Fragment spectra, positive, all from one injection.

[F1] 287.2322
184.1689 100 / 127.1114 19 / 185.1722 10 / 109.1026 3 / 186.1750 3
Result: [M+H]+ of C15H30N2O3, probably carboxymethyl-dimethyl-[3-(octanoylamino)propyl]azanium, CCCCCCCC(=O)NCCC[N+](C)(C)CC(=O)[O-]. Estimated probability 0.82. tR 4.1 min.
Chance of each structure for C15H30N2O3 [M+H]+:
  carboxymethyl-dimethyl-[3-(octanoylamino)propyl]azanium, CCCCCCCC(=O)NCCC[N+](C)(C)CC(=O)[O-] 0.82
  other 0.18
Peaks:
  184.1689: C11H22NO+ (piece *CCCNC(=O)CCCCCCC)
  127.1114: C8H15O+ (piece *C(=O)CCCCCCC)

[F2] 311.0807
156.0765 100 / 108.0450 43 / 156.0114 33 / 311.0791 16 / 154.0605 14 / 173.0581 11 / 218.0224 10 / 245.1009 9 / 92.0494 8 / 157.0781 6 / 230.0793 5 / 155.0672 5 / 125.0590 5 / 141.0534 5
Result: [M+H]+ of C12H14N4O4S, probably Sulfadimethoxine, COc1cc(NS(=O)(=O)c2ccc(N)cc2)nc(OC)n1. Class: Benzene and substituted derivatives. Estimated probability 0.78. tR 4.4 min.
Chance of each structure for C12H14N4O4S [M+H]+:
  Sulfadimethoxine, COc1cc(NS(=O)(=O)c2ccc(N)cc2)nc(OC)n1 0.78
  sulphamoprine, COc1cc(OC)nc(NS(=O)(=O)c2ccc(N)cc2)n1 0.09
  Sulfadoxine, COc1ncnc(NS(=O)(=O)c2ccc(N)cc2)c1OC 0.05
  other 0.08
Peaks:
  311.0791: C12H15N4O4S+ (precursor)
  245.1009: C12H13N4O2+ (H2O2S lost)
  218.0224: C6H8N3O4S+ (piece *S(=O)(=O)Nc1cc(OC)nc(OC)n1)
  156.0765: C6H10N3O2+ (piece *Nc1cc(OC)nc(OC)n1)
  156.0114: C6H6NO2S+ (piece *S(=O)(=O)c1ccc(N)cc1)
  154.0605: C6H8N3O2+ (piece *Nc1cc(OC)nc(OC)n1)
  125.0590: C7H9O2+
  108.0450: C6H6NO+
  92.0494: C6H6N+ (piece *c1ccc(N)cc1)

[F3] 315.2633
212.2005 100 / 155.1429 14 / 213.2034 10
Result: [M+H]+ of C17H34N2O3; best candidate, uncertain: 2-[3-(decanoylamino)propyl-dimethylazaniumyl]acetate, CCCCCCCCCC(=O)NCCC[N+](C)(C)CC(=O)[O-]. Estimated probability 0.54. tR 5.1 min.
Chance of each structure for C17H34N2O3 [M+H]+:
  2-[3-(decanoylamino)propyl-dimethylazaniumyl]acetate, CCCCCCCCCC(=O)NCCC[N+](C)(C)CC(=O)[O-] 0.54
  other 0.46
Peaks:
  212.2005: C13H26NO+
  155.1429: C10H19O+

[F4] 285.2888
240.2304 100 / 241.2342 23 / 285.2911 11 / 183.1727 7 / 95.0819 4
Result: [M+H]+ of C17H36N2O; probably N-[3-(Dimethylamino)propyl]dodecanamide, CCCCCCCCCCCC(=O)NCCCN(C)C or a near isomer. Class: Fatty Acyls. Estimated probability 0.90. tR 6.1 min.
Chance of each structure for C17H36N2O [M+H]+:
  N-[3-(Dimethylamino)propyl]dodecanamide, CCCCCCCCCCCC(=O)NCCCN(C)C 0.90
  other 0.10
Peaks:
  285.2911: C17H37N2O+ (precursor)
  240.2304: C15H30NO+ (C2H7N lost)
  183.1727: C12H23O+

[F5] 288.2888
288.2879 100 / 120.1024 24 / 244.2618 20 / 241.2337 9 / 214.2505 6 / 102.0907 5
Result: Ion C17H38NO2+, likely [M]+ of C17H38NO2; structure open. Class: Organonitrogen compounds. Estimated probability 0.77. tR 6.1 min.
Chance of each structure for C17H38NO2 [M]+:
  dodecyl-bis(2-hydroxyethyl)-methylazanium, CCCCCCCCCCCC[N+](C)(CCO)CCO 0.30
  2,3-dihydroxypropyl-dodecyl-dimethylazanium, CCCCCCCCCCCC[N+](C)(C)CC(O)CO 0.13
  other 0.57
Peaks:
  288.2879: C17H38NO2+ (precursor)
  244.2618: C15H34NO+ (C2H4O lost)
  214.2505: C14H32N+ (C3H6O2 lost)
  120.1024: C5H14NO2+
  102.0907: C5H12NO+

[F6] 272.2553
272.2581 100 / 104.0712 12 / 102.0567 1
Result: Composition C16H34NO2+; not identified further. Estimated probability 1.00. tR 6.2 min.
Chance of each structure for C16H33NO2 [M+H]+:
  2-(Dodecyldimethylammonio)acetate, CCCCCCCCCCCC[N+](C)(C)CC(=O)[O-] 0.30
  other 0.70
Peaks:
  272.2581: C16H34NO2+ (precursor)
  104.0712: C4H10NO2+
  102.0567: C4H8NO2+

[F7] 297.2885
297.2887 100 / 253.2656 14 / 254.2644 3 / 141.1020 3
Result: Ion C18H37N2O+, likely [M+H]+ of C18H36N2O; structure open. This scan alone may not settle the call. Estimated probability 0.70. tR 6.8 min.
Chance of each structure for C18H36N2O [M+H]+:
  2-(2-tridecyl-4,5-dihydroimidazol-1-yl)ethanol, CCCCCCCCCCCCCC1=NCCN1CCO 0.34
  1-(2-tridecyl-4,5-dihydroimidazol-1-yl)ethanol, CCCCCCCCCCCCCC1=NCCN1C(C)O 0.04
  other 0.62
Peaks:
  297.2887: C18H37N2O+ (precursor)
  253.2656: C16H33N2+ (C2H4O lost)
  141.1020: C7H13N2O+

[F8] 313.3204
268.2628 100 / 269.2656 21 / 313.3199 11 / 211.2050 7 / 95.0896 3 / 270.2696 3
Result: [M+H]+ of C19H40N2O; probably N-[3-(dimethylamino)propyl]tetradecanamide, CCCCCCCCCCCCCC(=O)NCCCN(C)C or a near isomer. Class: Fatty Acyls. Estimated probability 0.81. tR 6.9 min.
Chance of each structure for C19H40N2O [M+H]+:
  N-[3-(dimethylamino)propyl]tetradecanamide, CCCCCCCCCCCCCC(=O)NCCCN(C)C 0.81
  other 0.19
Peaks:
  313.3199: C19H41N2O+ (precursor)
  268.2628: C17H34NO+ (C2H7N lost)
  211.2050: C14H27O+

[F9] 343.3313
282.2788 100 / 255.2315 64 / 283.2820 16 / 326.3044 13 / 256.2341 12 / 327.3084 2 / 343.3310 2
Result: Ion C20H43N2O2+, likely [M+H]+ of C20H42N2O2; structure open. Estimated probability 0.97. tR 7.4 min.
Chance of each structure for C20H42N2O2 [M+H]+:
  N-[2-(2-hydroxyethylamino)ethyl]hexadecanamide, CCCCCCCCCCCCCCCC(=O)NCCNCCO 0.30
  CCCCCCCCCCCCCCCC(=O)N(CCN)CCO (in silico) 0.09
  other 0.61
Peaks:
  343.3310: C20H43N2O2+ (precursor)
  326.3044: C20H40NO2+ (NH3 lost)
  282.2788: C18H36NO+ (C2H7NO lost)
  255.2315: C16H31O2+ (C4H12N2 lost)

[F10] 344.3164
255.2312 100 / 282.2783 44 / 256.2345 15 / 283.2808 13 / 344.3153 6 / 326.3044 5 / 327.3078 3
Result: Best ion formula, uncertain: C20H42NO3+. Estimated probability 0.74. tR 7.4 min.
Peaks:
  344.3153: C20H42NO3+ (precursor)
  326.3044: C20H40NO2+ (H2O lost)
  282.2783: C18H36NO+ (C2H6O2 lost)
  255.2312: C16H31O2+ (C4H11NO lost)

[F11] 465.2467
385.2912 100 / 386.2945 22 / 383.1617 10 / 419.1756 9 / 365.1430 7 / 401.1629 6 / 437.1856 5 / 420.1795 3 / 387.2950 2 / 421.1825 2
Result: [M+Na]+ of C20H42O8S; a weak lead is CCCCCCCCCCCCOCCOCCOCCOCCOS(=O)(=O)O or something close to it. Estimated probability 0.66. tR 7.6 min.
Chance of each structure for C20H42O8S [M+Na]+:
  CCCCCCCCCCCCOCCOCCOCCOCCOS(=O)(=O)O 0.66
  other 0.34
Peaks:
  385.2912: C20H42NaO5+ (SO3 lost)

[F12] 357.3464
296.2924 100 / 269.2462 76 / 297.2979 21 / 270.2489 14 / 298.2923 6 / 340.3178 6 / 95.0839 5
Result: Best ion formula, uncertain: C21H45N2O2+. Estimated probability 0.64. tR 7.7 min.
Chance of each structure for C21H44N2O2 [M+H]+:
  3-(hexadecanoylamino)-N,N-dimethylpropan-1-amine oxide, CCCCCCCCCCCCCCCC(=O)NCCC[N+](C)(C)[O-] 0.23
  other 0.77
Peaks:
  340.3178: C21H42NO2+ (NH3 lost)
  296.2924: C19H38NO+ (C2H7NO lost)
  269.2462: C17H33O2+ (C4H12N2 lost)
  95.0839: C7H11+

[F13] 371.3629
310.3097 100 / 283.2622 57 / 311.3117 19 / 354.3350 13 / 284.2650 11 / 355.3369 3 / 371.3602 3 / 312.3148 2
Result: Ion C22H47N2O2+, likely [M+H]+ of C22H46N2O2; structure open. Estimated probability 0.98. tR 8.1 min.
Chance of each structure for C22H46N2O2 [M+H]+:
  N-[2-(2-hydroxyethylamino)ethyl]octadecanamide, CCCCCCCCCCCCCCCCCC(=O)NCCNCCO 0.30
  N-(2-aminoethyl)-N-(2-hydroxyethyl)octadecanamide, CCCCCCCCCCCCCCCCCC(=O)N(CCN)CCO 0.03
  other 0.67
Peaks:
  371.3602: C22H47N2O2+ (precursor)
  354.3350: C22H44NO2+ (NH3 lost)
  310.3097: C20H40NO+ (C2H7NO lost)
  283.2622: C18H35O2+ (C4H12N2 lost)

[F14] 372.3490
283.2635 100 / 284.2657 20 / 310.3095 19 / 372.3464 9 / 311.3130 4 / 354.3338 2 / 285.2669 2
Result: Ion C22H46NO3+, likely [M+H]+ of C22H45NO3; structure open. Estimated probability 0.82. tR 8.1 min.
Chance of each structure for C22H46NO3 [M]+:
  2-hexadecanoyloxyethyl-(2-hydroxyethyl)-dimethylazanium, CCCCCCCCCCCCCCCC(=O)OCC[N+](C)(C)CCO 0.11
  other 0.89
Peaks:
  372.3464: C22H46NO3+ (precursor)
  310.3095: C20H40NO+ (C2H6O2 lost)
  283.2635: C18H35O2+ (C4H11NO lost)

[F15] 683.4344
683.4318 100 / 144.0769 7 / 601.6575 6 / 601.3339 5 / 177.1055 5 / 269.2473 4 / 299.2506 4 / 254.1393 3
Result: Best ion formula, uncertain: C35H64NaO11+. Another ion of the same compound would help confirm this. tR 8.1 min.

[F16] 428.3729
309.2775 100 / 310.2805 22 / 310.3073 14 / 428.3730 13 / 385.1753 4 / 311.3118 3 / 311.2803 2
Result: [M]+ of C25H50NO4; a weak lead is CCCCCCCCC=CCCCCCCCC(=O)OCC[N+](C)(CCO)CCO or something close to it. Estimated probability 0.58. tR 8.1 min.
Chance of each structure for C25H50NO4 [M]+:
  CCCCCCCCC=CCCCCCCCC(=O)OCC[N+](C)(CCO)CCO 0.58
  other 0.42
Peaks:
  428.3730: C25H50NO4+ (precursor)
  310.3073: C20H40NO+
  309.2775: C20H37O2+

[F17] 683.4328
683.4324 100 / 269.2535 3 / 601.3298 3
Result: Best ion formula, uncertain: C35H64NaO11+. Another ion of the same compound would help confirm this. tR 8.1 min.

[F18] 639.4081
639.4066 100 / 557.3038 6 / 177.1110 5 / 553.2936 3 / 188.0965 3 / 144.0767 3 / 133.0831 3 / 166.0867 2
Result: Composition C33H60NaO10+; not identified further. Another ion of the same compound would help confirm this. tR 8.1 min.

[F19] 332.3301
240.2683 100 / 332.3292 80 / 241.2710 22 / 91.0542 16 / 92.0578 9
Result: [M]+ of C23H42N; probably Benzyl-dimethyl-tetradecylammonium, CCCCCCCCCCCCCC[N+](C)(C)Cc1ccccc1 or a near isomer. Class: Benzene and substituted derivatives. This scan alone may not settle the call. Estimated probability 0.90. tR 8.2 min.
Chance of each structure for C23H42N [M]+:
  Benzyl-dimethyl-tetradecylammonium, CCCCCCCCCCCCCC[N+](C)(C)Cc1ccccc1 0.90
  other 0.10
Peaks:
  332.3292: C23H42N+ (precursor)
  240.2683: C16H34N+ (C7H8 lost)
  91.0542: C7H7+

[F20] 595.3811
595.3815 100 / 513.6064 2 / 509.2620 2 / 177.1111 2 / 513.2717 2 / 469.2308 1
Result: Composition C31H56NaO9+; not identified further. Another ion of the same compound would help confirm this. tR 8.2 min.

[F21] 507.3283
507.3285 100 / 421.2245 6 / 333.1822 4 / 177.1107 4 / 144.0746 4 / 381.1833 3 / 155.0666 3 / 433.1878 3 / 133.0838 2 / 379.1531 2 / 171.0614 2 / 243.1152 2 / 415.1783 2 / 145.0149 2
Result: Best ion formula, uncertain: C27H48NaO7+. Another ion of the same compound would help confirm this. tR 8.2 min.

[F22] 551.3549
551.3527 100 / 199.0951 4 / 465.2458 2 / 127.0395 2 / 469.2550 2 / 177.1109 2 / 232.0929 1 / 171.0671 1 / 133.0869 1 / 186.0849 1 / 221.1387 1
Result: Ion C29H52NaO8+, likely [M+Na]+ of C29H52O8; structure open. Another ion of the same compound would help confirm this. Estimated probability 0.83. tR 8.2 min.
Peaks:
  551.3527: C29H52NaO8+ (precursor)
  465.2458: C23H38NaO8+ (C6H14 lost)
  127.0395: C6H7O3+

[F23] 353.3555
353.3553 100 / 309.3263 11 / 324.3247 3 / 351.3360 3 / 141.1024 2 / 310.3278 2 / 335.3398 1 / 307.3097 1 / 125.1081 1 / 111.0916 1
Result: Ion C22H45N2O+, likely [M+H]+ of C22H44N2O; structure open. Estimated probability 0.81. tR 8.3 min.
Chance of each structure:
  2-(2-heptadecyl-4,5-dihydroimidazol-1-yl)ethanol, CCCCCCCCCCCCCCCCCC1=NCCN1CCO as [M+H]+ 0.43
  2-[2-(15-methylhexadecyl)-4,5-dihydroimidazol-1-yl]ethanol, CC(C)CCCCCCCCCCCCCCC1=NCCN1CCO as [M+H]+ 0.08
  CCCCCCCCCCCCCCCC1=NCC[N+]1(CC)CCO as [M]+ 0.04
  other 0.45
Peaks:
  353.3553: C22H45N2O+ (precursor)
  335.3398: C22H43N2+ (H2O lost)
  324.3247: C21H42NO+ (CH3N lost)
  309.3263: C20H41N2+ (C2H4O lost)
  307.3097: C20H39N2+ (C2H6O lost)
  141.1024: C7H13N2O+
  125.1081: C7H13N2+
  111.0916: C6H11N2+

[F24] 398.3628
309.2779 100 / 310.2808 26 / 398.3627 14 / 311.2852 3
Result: [M]+ of C24H48NO3; a weak lead is CCCCCCCCC=CCCCCCCCC(=O)OCC[N+](C)(C)CCO or something close to it. Class: Fatty Acyls. Estimated probability 0.58. tR 8.3 min.
Chance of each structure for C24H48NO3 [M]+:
  CCCCCCCCC=CCCCCCCCC(=O)OCC[N+](C)(C)CCO 0.58
  other 0.42
Peaks:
  398.3627: C24H48NO3+ (precursor)
  309.2779: C20H37O2+ (C4H11NO lost)

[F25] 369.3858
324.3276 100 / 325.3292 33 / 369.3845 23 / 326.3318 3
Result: [M+H]+ of C23H48N2O; probably Stearamidopropyl dimethylamine, CCCCCCCCCCCCCCCCCC(=O)NCCCN(C)C or a near isomer. Class: Fatty Acyls. Estimated probability 0.80. tR 8.4 min.
Chance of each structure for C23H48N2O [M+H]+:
  Stearamidopropyl dimethylamine, CCCCCCCCCCCCCCCCCC(=O)NCCCN(C)C 0.80
  other 0.20
Peaks:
  369.3845: C23H49N2O+ (precursor)
  324.3276: C21H42NO+ (C2H7N lost)

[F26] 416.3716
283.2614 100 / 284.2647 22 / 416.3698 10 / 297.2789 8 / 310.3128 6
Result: Best ion formula, uncertain: C24H50NO4+. Estimated probability 0.71. tR 8.4 min.
Peaks:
  416.3698: C24H50NO4+ (precursor)
  310.3128: C20H40NO+
  297.2789: C19H37O2+
  283.2614: C18H35O2+

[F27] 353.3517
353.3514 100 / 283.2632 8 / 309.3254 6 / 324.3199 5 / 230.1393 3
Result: Ion C22H45N2O+, likely [M+H]+ of C22H44N2O; structure open. tR 8.5 min.

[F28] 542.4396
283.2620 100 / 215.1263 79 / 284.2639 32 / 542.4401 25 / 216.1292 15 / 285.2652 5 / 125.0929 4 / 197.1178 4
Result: Best ion formula, uncertain: C31H60NO6+. Estimated probability 0.67. tR 8.7 min.
Chance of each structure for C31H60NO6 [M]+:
  CCCCCCCCCCCCCCCC(=O)OCC[N+](C)(C)CCOC(=O)CCCCCCCC(=O)O (in silico) 0.15
  other 0.85
Peaks:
  542.4401: C31H60NO6+ (precursor)
  283.2620: C18H35O2+
  215.1263: C11H19O4+

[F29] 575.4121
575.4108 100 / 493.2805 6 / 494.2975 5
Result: Best ion formula, uncertain: C29H60NaO9+. Another ion of the same compound would help confirm this. tR 8.8 min.

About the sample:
Study organism: Homo sapiens
Mass spectrometer: maXis
Health: no asthma
Material: child mattress dust
Project: Mattress Dust
MassIVE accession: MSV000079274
